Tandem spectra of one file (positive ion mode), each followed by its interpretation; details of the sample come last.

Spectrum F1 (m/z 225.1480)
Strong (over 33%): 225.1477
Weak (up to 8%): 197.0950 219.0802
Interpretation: Tentative composition C13H21O3+. A better scan would help confirm this. Eluted at 13.4 min.

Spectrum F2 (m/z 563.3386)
Strong (over 33%): 563.3386 [precursor]
Medium (8 to 33%): 505.3333 [C24H50NaO9+ (C2H2O2 lost)]
Weak (up to 8%): 149.0227 [C8H5O3+] 331.2060 371.2037 [C17H32NaO7+] 389.2487 [C18H38NaO7+] 429.2432 [C20H38NaO8+] 447.2942 [C23H43O8+] 487.2853 [C23H44NaO9+ (C3H8O2 lost)] 506.3377
Interpretation: C26H52NaO11+; most likely C26H52O11 as [M+Na]+. No structure assigned. Confidence 0.81. Eluted at 13.5 min.
Possible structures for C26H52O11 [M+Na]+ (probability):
- CC(O)COC(C)COC(C)COC(C)COC(C)COC(C)COC(C)COC(C)COCC(=O)O (in silico) (0.09)
- CC(CO)OCC(C)OCC(C)OCC(C)OCC(C)OCC(C)OCC(C)OCC(C)OCC(=O)O (in silico) (0.06)
- other (0.85)

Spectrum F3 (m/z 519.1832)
Strong (over 33%): 255.0832 [C10H16NaO6+] 403.0982 [C18H20NaO9+] 447.2910 519.1816 [precursor]
Medium (8 to 33%): 138.9999 [C4H4NaO4+] 149.0227 [C8H5O3+] 157.0830 [C6H14NaO3+] 305.0982 [C14H18NaO6+] 353.1553 [C16H26NaO7+] 446.2795
Interpretation: C24H32NaO11+; most likely C24H32O11 as [M+Na]+. No structure assigned. Likely class: Carboxylic acids and derivatives. A better scan would help confirm this. Confidence 0.87. Eluted at 13.5 min.

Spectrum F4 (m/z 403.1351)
Strong (over 33%): 403.1346 [precursor]
Medium (8 to 33%): 289.0672 [C13H14NaO6+] 303.0823 [C14H16NaO6+]
Weak (up to 8%): 109.0645 [C7H9O+] 135.0795 [C9H11O+] 137.0574 [C6H10NaO2+] 159.1162 [C12H15+] 187.1109 [C13H15O+] 297.1492 297.1840
Interpretation: Tentative composition C19H24NaO8+. Confidence 0.88. Eluted at 13.7 min.

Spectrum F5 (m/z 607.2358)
Strong (over 33%): 149.0229 [C8H5O3+] 189.0544 [C11H9O3+] 193.0491 [C10H9O4+] 227.0522 [C8H12NaO6+] 255.0841 281.1014 [C14H17O6+] 341.0652 385.0909 429.1173
Medium (8 to 33%): 473.1424
Interpretation: C28H40NaO13+; most likely C28H40O13 as [M+Na]+. No structure assigned. Confidence 0.77. Eluted at 13.7 min.

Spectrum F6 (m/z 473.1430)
Strong (over 33%): 149.0232 [C8H5O3+] 193.0494 [C10H9O4+] 341.0653 [C18H13O7+] 359.0759 [C18H15O8+] 385.0916 [C20H17O8+ (C4H8O2 lost)] 429.1176 [C22H21O9+ (C2H4O lost)]
Medium (8 to 33%): 175.0388 [C10H7O3+] 473.1434 [precursor]
Weak (up to 8%): 342.0687 386.0951
Interpretation: [M+H]+ of C24H24O10; a weak lead is O=C1OCCOCCOC(=O)c2cccc(c2)C(=O)OCCOCCOC(=O)c2cccc1c2 or something close to it. Likely class: Carboxylic acids and derivatives. Confidence 0.52. Eluted at 13.9 min.
Possible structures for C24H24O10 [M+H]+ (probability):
- O=C1OCCOCCOC(=O)c2ccc(cc2)C(=O)OCCOCCOC(=O)c2ccc1cc2 (0.30)
- O=C1OCCOCCOC(=O)c2cccc(c2)C(=O)OCCOCCOC(=O)c2cccc1c2 (0.10)
- O=C1OCCOCCOC(=O)c2ccccc2C(=O)OCCOCCOC(=O)c2ccccc21 (0.05)
- other (0.55)

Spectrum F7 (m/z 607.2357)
Strong (over 33%): 149.0229 [C8H5O3+] 189.0541 [C11H9O3+] 193.0490 [C10H9O4+] 255.0848 [C12H15O6+] 295.1168 [C15H19O6+]
Medium (8 to 33%): 227.0520 [C8H12NaO6+] 296.1202 341.0646 375.1409 [C18H24NaO7+] 491.1543
Interpretation: Tentative composition C28H40NaO13+. A better scan would help confirm this. Confidence 0.71. Eluted at 13.9 min.

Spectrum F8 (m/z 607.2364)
Strong (over 33%): 149.0230 [C8H5O3+] 189.0542 [C11H9O3+] 193.0491 [C10H9O4+] 227.0521 [C8H12NaO6+] 255.0846 [C12H15O6+] 295.1171 [C15H19O6+]
Medium (8 to 33%): 296.1205 375.1409 [C18H24NaO7+] 393.1520 491.1550
Interpretation: Tentative composition C28H40NaO13+. A better scan would help confirm this. Confidence 0.69. Eluted at 14.0 min.

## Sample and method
Source given for the study: environmental samples
Acquired on: Q Exactive
Preparation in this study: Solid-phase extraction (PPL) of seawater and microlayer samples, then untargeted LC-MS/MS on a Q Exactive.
Material: dissolved organic matter
Extract: solid-phase extraction (PPL)
Setting: seaspray mesocosm
Dataset: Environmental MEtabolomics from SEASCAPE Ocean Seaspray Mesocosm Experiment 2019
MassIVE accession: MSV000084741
